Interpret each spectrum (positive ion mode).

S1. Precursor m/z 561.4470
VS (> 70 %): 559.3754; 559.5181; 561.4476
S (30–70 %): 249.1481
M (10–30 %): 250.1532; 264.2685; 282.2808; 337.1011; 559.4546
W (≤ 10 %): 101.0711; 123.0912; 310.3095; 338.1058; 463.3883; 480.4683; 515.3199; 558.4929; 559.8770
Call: Fragments with one fitting formula: 123.0912 C7H11N2+, 101.0711 C4H9N2O+. No formula scored well. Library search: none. Eluted at 10.0 min.

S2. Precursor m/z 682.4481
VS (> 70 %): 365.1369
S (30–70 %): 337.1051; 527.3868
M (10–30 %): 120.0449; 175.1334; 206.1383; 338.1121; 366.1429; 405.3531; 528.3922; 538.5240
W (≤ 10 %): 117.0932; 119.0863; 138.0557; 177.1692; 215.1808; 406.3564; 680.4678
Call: Fragments with one fitting formula: 138.0557 C7H8NO2+, 119.0863 C9H11+. Ranked ion formulas (unconfirmed): C37H65NO8P+ 0.32. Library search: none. Eluted at 8.7 min.

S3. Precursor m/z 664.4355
VS (> 70 %): 405.3541; 527.3884 [C37H51O2+ loss of C7H7NO2]
S (30–70 %): 528.3969 [C37H52O2+•]; 664.4370 [C44H58NO4+ precursor]
M (10–30 %): 95.0863 [C7H11+]; 119.0861 [C9H11+]; 120.0450 [C7H6NO+]; 138.0571; 189.1643 [C14H21+]; 201.1643 [C15H21+]; 203.1766; 213.1653; 225.1629 [C17H21+]; 227.1993; 295.2454; 406.3546; 661.4904
W (≤ 10 %): 187.1513
Call: C44H58NO4+; most likely C44H57NO4 as [M+H]+. No structure assigned. Eluted at 9.6 min.
Candidates, with the chance of each: 50% Zucchini factor B, CC1(COC(=O)c2ccccc2)CCC2(C)CCC3(C)C4=CCC5C(C)(CCC(OC(=O)c6ccc(N)cc6)C5(C)C)C4=CCC3(C)C2C1 as [M+H]+ | 5% 7-Epizucchini factor A, CC1(COC(=O)c2ccccc2)CCC2(C)CCC3(C)C4=C(CCC3(C)C2C1)C1(C)CCC(OC(=O)c2ccc(N)cc2)C(C)(C)C1CC4O as [M+H-H2O]+ | 45% not listed

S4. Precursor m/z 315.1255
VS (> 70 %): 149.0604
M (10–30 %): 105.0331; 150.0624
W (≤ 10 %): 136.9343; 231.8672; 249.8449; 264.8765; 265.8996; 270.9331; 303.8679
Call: Ranked ion formulas (unconfirmed): C17H20N2O2P+ 0.11. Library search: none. Eluted at 11.2 min.

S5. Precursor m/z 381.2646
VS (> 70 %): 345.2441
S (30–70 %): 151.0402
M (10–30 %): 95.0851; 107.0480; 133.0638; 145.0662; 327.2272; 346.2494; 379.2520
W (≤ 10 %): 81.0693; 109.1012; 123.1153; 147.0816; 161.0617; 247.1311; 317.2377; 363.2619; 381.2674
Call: C22H37O5+; most likely C22H36O5 as [M+H]+. No structure assigned. Eluted at 5.7 min.

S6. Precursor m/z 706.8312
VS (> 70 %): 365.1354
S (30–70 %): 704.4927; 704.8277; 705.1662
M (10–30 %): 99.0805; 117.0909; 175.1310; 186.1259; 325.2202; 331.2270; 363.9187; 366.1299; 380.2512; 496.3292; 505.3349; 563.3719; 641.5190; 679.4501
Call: Fragments with one fitting formula: 99.0805 C6H11O+. No formula scored well. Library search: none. Eluted at 10.6 min.

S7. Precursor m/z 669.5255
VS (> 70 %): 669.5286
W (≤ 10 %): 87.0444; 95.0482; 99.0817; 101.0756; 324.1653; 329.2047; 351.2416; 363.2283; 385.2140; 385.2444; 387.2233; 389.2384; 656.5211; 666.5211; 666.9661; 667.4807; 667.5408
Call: Fragments with one fitting formula: 87.0444 C4H7O2+. No formula scored well. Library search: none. Eluted at 9.5 min.

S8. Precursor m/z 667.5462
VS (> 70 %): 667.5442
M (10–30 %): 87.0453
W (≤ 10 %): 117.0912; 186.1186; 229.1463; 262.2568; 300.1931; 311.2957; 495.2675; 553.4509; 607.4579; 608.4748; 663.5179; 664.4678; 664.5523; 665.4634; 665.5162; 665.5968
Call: Precursor loses C3H9N to 608.4748. Fragments with one fitting formula: 117.0912 C6H13O2+. No formula scored well. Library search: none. Eluted at 10.4 min.

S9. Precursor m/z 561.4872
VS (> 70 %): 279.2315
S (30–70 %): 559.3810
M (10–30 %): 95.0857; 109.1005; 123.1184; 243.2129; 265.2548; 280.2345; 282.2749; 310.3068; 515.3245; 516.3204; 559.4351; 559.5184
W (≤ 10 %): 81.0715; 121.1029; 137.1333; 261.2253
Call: Composition C36H65O4+; not identified further. This scan alone may not settle the call. Eluted at 9.8 min.

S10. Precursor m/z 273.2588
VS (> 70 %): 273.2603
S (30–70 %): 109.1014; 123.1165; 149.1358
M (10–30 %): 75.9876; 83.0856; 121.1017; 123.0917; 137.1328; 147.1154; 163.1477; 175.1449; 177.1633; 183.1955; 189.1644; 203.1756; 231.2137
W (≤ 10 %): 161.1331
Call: Fragments with one fitting formula: 163.1477 C12H19+, 161.1331 C12H17+, 137.1328 C10H17+, 123.1165 C9H15+, 121.1017 C9H13+, 109.1014 C8H13+, 83.0856 C6H11+. No formula scored well. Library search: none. Eluted at 7.4 min.

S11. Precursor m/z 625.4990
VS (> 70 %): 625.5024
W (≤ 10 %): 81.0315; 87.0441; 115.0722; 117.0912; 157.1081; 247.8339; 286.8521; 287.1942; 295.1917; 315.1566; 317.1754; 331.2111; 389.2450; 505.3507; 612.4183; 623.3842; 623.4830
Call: Fragments with one fitting formula: 157.1081 C6H13N4O+, 117.0912 C6H13O2+, 87.0441 C4H7O2+. No formula scored well. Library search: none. Eluted at 9.6 min.

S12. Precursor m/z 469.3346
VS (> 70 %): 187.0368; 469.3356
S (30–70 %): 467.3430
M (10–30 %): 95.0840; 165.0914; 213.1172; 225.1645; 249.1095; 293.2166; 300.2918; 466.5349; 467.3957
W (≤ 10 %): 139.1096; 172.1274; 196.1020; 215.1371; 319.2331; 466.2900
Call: No formula scored well. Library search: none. Eluted at 7.5 min.

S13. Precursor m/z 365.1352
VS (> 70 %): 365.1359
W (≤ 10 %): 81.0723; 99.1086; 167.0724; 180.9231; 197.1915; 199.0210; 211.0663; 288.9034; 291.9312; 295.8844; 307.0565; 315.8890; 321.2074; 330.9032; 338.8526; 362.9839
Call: Ion formula probably C20H22NaO5+. Another ion of the same compound would help confirm this. Eluted at 12.8 min.

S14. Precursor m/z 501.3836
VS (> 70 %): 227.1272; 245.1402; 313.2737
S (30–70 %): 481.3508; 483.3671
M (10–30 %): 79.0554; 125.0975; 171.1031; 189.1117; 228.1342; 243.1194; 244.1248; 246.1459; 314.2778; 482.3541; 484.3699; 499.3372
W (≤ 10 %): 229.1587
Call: No formula scored well. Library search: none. Eluted at 7.7 min.

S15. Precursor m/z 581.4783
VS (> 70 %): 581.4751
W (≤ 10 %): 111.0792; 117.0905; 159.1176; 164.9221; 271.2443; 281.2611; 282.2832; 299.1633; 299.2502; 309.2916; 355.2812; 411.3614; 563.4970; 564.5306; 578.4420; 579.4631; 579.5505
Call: Fragments with one fitting formula: 159.1176 C12H15+. No formula scored well. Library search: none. Eluted at 9.6 min.

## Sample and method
Organism: Homo sapiens
Acquired on: maXis
Material: feces
Study: Danone fermentation study
Repository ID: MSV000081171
